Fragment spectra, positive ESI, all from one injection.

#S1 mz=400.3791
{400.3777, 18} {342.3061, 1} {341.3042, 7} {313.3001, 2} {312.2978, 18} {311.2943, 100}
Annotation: Tentatively 2-hydroxyethyl-dimethyl-(2-octadecanoyloxyethyl)azanium, CCCCCCCCCCCCCCCCCC(=O)OCC[N+](C)(C)CCO or a related isomer (C24H50NO3, [M]+). Observed at 8.5 min.
Assigned peaks: 311.2943 C20H39O2+ loss of C4H11NO; 341.3042 C21H41O3+ loss of C3H9N; 400.3777 C24H50NO3+ precursor
Ranked candidates for C24H50NO3 [M]+: 2-hydroxyethyl-dimethyl-(2-octadecanoyloxyethyl)azanium, CCCCCCCCCCCCCCCCCC(=O)OCC[N+](C)(C)CCO, p=59%; not listed, p=41%

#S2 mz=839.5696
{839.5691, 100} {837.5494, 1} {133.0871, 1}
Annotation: Best ion formula, uncertain: C41H84NaO15+. This scan alone may not settle the call. Observed at 8.8 min.
Assigned peaks: 133.0871 C6H13O3+; 839.5691 C41H84NaO15+ precursor
Ranked candidates for C41H84O15 [M+Na]+: CCCCCCCCCCCCCOCCOCCOCCOCCOCCOCCOCCOCCOCCOCCOCCOCCOCCOCCO, p=29%; CC(C)CCCCCCCCCCOCCOCCOCCOCCOCCOCCOCCOCCOCCOCCOCCOCCOCCOCCO, p=3%; not listed, p=68%

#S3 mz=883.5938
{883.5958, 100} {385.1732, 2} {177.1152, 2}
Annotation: Best ion formula, uncertain: C43H88NaO16+. Another ion of the same compound would help confirm this. Observed at 8.8 min.

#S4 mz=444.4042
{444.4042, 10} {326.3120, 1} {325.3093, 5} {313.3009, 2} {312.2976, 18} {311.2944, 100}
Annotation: Best ion formula, uncertain: C26H54NO4+. Observed at 8.7 min.
Assigned peaks: 311.2944 C20H39O2+; 325.3093 C21H41O2+; 444.4042 C26H54NO4+ precursor
Ranked candidates for C26H54NO4 [M]+: CCCCCCCCCCCCCCCCCC(=O)OCC[N+](C)(C)CCOCCO (in silico), p=11%; not listed, p=89%

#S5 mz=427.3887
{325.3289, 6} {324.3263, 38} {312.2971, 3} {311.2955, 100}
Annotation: Tentatively carboxymethyl-dimethyl-[3-(octadecanoylamino)propyl]azanium, CCCCCCCCCCCCCCCCCC(=O)NCCC[N+](C)(C)CC(=O)[O-] or a related isomer (C25H50N2O3, [M+H]+). Observed at 8.3 min.
Assigned peaks: 311.2955 C20H39O2+; 324.3263 C21H42NO+
Ranked candidates for C25H50N2O3 [M+H]+: carboxymethyl-dimethyl-[3-(octadecanoylamino)propyl]azanium, CCCCCCCCCCCCCCCCCC(=O)NCCC[N+](C)(C)CC(=O)[O-], p=53%; not listed, p=47%

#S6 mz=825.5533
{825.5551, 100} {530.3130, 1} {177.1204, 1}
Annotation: Best ion formula, uncertain: C40H82NaO15+. Another ion of the same compound would help confirm this. Observed at 8.3 min.

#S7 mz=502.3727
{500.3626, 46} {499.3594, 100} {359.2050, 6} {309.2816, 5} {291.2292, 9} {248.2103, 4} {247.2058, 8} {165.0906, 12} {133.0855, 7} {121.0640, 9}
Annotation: The ion is C27H52NO7+. This scan alone may not settle the call. Much of the strong signal is not assigned to this ion. Observed at 8.3 min.

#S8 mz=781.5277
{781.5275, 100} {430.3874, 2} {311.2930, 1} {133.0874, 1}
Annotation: Best ion formula, uncertain: C38H78NaO14+. Another ion of the same compound would help confirm this. Observed at 8.4 min.

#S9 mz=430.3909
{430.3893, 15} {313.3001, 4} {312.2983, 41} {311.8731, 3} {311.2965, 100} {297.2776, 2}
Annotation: Tentatively bis(2-hydroxyethyl)-methyl-(2-octadecanoyloxyethyl)azanium, CCCCCCCCCCCCCCCCCC(=O)OCC[N+](C)(CCO)CCO or a related isomer (C25H52NO4, [M]+). Observed at 8.2 min.
Assigned peaks: 311.2965 C20H39O2+; 430.3893 C25H52NO4+ precursor
Ranked candidates: bis(2-hydroxyethyl)-methyl-(2-octadecanoyloxyethyl)azanium, CCCCCCCCCCCCCCCCCC(=O)OCC[N+](C)(CCO)CCO as [M]+, p=62%; 2-(2-prop-2-enoxyethoxy)ethyl octadecanoate, C=CCOCCOCCOC(=O)CCCCCCCCCCCCCCCCC as [M+NH4]+, p=4%; 2-[2-[2-(methylamino)ethoxy]ethoxy]ethyl octadecanoate, CCCCCCCCCCCCCCCCCC(=O)OCCOCCOCCNC as [M+H]+, p=3%; not listed, p=31%

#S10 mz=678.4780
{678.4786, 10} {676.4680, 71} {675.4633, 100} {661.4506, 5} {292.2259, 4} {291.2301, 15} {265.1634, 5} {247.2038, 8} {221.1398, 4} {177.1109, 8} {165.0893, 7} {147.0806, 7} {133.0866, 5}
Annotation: Best ion formula, uncertain: C35H68NO11+. Observed at 8.2 min.

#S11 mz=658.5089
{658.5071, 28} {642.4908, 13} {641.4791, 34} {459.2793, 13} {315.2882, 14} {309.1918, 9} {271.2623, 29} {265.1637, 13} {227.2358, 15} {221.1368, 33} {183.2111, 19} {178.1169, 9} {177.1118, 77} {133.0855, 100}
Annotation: Tentatively C13-Alcohol-10-ethoxylate, CCCCCCCCCCCCCOCCOCCOCCOCCOCCOCCOCCOCCOCCOCCO or a related isomer (C33H68O11, [M+NH4]+). Likely class: Organooxygen compounds. Observed at 8.9 min.
Assigned peaks: 133.0855 C6H13O3+; 177.1118 C8H17O4+; 183.2111 C13H27+; 221.1368 C10H21O5+; 227.2358 C15H31O+; 265.1637 C12H25O6+; 271.2623 C17H35O2+; 309.1918 C14H29O7+; 315.2882 C19H39O3+; 459.2793 C20H43O11+; 641.4791 C33H69O11+ loss of NH3; 658.5071 C33H72NO11+ precursor
Ranked candidates for C33H68O11 [M+NH4]+: C13-Alcohol-10-ethoxylate, CCCCCCCCCCCCCOCCOCCOCCOCCOCCOCCOCCOCCOCCOCCO, p=41%; CC(C)CCCCCCCCCCOCCOCCOCCOCCOCCOCCOCCOCCOCCOCCO, p=4%; not listed, p=55%

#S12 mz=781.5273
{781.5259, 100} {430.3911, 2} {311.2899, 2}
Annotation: Best ion formula, uncertain: C38H78NaO14+. Another ion of the same compound would help confirm this. Observed at 8.4 min.

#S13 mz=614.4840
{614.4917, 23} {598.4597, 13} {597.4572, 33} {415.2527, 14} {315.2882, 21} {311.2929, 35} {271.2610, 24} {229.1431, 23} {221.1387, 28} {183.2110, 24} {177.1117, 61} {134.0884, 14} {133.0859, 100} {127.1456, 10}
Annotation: Tentatively CCCCCCCCCCCCCOCCOCCOCCOCCOCCOCCOCCOCCOCCO or a related isomer (C31H64O10, [M+NH4]+). Likely class: Organooxygen compounds. Observed at 8.9 min.
Assigned peaks: 133.0859 C6H13O3+; 177.1117 C8H17O4+; 183.2110 C13H27+; 221.1387 C10H21O5+; 229.1431 C12H21O4+; 271.2610 C17H35O2+; 311.2929 C20H39O2+; 315.2882 C19H39O3+; 415.2527 C18H39O10+; 597.4572 C31H65O10+ loss of NH3
Ranked candidates for C31H64O10 [M+NH4]+: CCCCCCCCCCCCCOCCOCCOCCOCCOCCOCCOCCOCCOCCO, p=37%; CC(C)CCCCCCCCCCOCCOCCOCCOCCOCCOCCOCCOCCOCCO, p=6%; CCCCCCCCCCC(C)COCCOCCOCCOCCOCCOCCOCCOCCOCCO, p=4%; not listed, p=53%

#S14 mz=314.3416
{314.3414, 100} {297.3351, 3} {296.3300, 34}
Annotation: C20H44NO+; most likely C20H43NO as [M+H]+. No structure assigned. Observed at 8.5 min.
Assigned peaks: 296.3300 C20H42N+ loss of H2O; 314.3414 C20H44NO+ precursor

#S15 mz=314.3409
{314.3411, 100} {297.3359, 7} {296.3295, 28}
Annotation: C20H44NO+; most likely C20H43NO as [M+H]+. No structure assigned. Observed at 8.5 min.
Assigned peaks: 296.3295 C20H42N+ loss of H2O; 314.3411 C20H44NO+ precursor

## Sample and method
Organism listed for the study: Homo sapiens
Acquired on: maXis
Material: child mattress dust
Health: no asthma
Dataset: Mattress Dust
Repository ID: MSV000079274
